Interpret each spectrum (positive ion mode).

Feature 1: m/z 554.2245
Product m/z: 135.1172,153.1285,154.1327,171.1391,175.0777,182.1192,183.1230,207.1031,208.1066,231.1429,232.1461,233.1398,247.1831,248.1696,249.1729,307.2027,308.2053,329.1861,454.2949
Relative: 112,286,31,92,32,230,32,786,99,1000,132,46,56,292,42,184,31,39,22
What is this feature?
By mass alone: 171.1391 C10H19O2+, 153.1285 C10H17O+, 135.1172 C10H15+. RT 261 s.

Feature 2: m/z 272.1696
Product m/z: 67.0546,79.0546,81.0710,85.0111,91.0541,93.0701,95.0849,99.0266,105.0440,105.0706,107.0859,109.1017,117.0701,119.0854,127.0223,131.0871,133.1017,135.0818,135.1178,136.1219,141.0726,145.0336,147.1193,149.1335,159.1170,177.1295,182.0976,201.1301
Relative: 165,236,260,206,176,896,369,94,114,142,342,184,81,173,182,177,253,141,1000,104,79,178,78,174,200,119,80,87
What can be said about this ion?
By mass alone: 149.1335 C11H17+, 135.1178 C10H15+, 109.1017 C8H13+, 107.0859 C8H11+, 93.0701 C7H9+, 81.0710 C6H9+, 79.0546 C6H7+, 67.0546 C5H7+. RT 264 s.

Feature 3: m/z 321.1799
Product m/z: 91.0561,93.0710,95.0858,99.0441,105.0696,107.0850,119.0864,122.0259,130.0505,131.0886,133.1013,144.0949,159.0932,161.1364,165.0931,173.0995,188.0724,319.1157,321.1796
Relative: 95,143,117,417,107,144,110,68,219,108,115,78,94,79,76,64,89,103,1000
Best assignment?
Likely formula C15H26N2O4 ([M+Na]+, ion C15H26N2NaO4+). This ion alone may not settle the call. RT 270 s.
Peak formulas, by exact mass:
93.0710 = C7H9+
95.0858 = C7H11+
99.0441 = C5H7O2+
105.0696 = C8H9+
107.0850 = C8H11+
119.0864 = C9H11+
130.0505 = C5H8NO3+ loss of C10H18NNaO
133.1013 = C10H13+ loss of C5H13N2NaO4
321.1796 = C15H26N2NaO4+ precursor

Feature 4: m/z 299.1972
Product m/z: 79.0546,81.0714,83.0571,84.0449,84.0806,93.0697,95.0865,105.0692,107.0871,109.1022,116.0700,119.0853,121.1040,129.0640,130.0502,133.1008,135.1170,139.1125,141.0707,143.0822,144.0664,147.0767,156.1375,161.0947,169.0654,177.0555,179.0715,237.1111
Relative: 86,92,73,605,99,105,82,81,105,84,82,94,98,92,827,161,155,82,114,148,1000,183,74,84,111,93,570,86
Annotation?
Likely formula C15H26N2O4 ([M+H]+, ion C15H27N2O4+). Class: Carboxylic acids and derivatives. RT 271 s.
Peak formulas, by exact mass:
79.0546 = C6H7+
84.0449 = C4H6NO+
84.0806 = C5H10N+
93.0697 = C7H9+
95.0865 = C7H11+
109.1022 = C8H13+ loss of C7H14N2O4
119.0853 = C9H11+ loss of C6H16N2O4
130.0502 = C5H8NO3+ loss of C10H19NO
133.1008 = C10H13+ loss of C5H14N2O4
135.1170 = C10H15+ loss of C5H12N2O4
139.1125 = C9H15O+ loss of C6H12N2O3
141.0707 = C11H9+ loss of C4H18N2O4
143.0822 = C6H11N2O2+ loss of C9H16O2
144.0664 = C6H10NO3+ loss of C9H17NO
147.0767 = C5H11N2O3+ loss of C10H16O

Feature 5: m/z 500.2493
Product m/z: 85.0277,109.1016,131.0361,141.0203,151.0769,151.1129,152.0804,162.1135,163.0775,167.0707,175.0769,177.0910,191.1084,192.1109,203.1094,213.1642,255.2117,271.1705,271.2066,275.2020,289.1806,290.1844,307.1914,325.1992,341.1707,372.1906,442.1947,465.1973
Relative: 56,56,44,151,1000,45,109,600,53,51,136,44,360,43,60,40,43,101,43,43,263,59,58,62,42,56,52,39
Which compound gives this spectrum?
Tentative composition C24H38NO10+. A better scan would help confirm this. RT 274 s.

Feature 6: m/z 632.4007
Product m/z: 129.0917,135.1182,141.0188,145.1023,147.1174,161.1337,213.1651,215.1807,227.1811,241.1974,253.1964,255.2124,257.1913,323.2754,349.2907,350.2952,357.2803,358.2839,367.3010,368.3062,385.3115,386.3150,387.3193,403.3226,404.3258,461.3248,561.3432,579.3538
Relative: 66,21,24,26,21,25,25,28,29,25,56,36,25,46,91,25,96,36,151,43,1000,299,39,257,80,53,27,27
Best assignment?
Likely formula C32H54O11 ([M+NH4]+, ion C32H58NO11+). Much of the strong signal is not assigned to this ion. RT 282 s.

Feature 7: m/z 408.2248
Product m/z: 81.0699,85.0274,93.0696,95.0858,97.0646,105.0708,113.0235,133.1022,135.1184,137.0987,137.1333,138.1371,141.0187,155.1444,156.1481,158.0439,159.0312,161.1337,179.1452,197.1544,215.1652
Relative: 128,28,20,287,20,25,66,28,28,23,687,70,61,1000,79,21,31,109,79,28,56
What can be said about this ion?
Likely formula C18H30O9 ([M+NH4]+, ion C18H34NO9+). RT 284 s.
Peak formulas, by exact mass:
81.0699 = C6H9+
95.0858 = C7H11+
113.0235 = C5H5O3+
137.1333 = C10H17+
141.0187 = C6H5O4+
155.1444 = C10H19O+
161.1337 = C12H17+
215.1652 = C12H23O3+ loss of C6H11NO6

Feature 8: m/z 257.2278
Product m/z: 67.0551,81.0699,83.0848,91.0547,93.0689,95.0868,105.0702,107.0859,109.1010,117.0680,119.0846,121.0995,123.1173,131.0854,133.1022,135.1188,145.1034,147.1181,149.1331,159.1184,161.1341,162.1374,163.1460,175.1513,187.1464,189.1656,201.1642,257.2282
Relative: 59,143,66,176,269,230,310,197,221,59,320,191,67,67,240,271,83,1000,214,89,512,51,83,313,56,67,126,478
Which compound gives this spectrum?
Tentative composition C19H29+. This spectrum alone may not be enough to confirm it. RT 285 s.
Peak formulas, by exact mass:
67.0551 = C5H7+ loss of C14H22
81.0699 = C6H9+ loss of C13H20
91.0547 = C7H7+ loss of C12H22
95.0868 = C7H11+ loss of C12H18
105.0702 = C8H9+ loss of C11H20
107.0859 = C8H11+ loss of C11H18
109.1010 = C8H13+ loss of C11H16
123.1173 = C9H15+ loss of C10H14
131.0854 = C10H11+ loss of C9H18
133.1022 = C10H13+ loss of C9H16
147.1181 = C11H15+ loss of C8H14
149.1331 = C11H17+ loss of C8H12
201.1642 = C15H21+ loss of C4H8
257.2282 = C19H29+ precursor

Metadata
Species: Homo sapiens
Mass spectrometer: impact
Clinical group: type 1 diabetes
Method: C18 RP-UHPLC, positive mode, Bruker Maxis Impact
Material: Urine
Project: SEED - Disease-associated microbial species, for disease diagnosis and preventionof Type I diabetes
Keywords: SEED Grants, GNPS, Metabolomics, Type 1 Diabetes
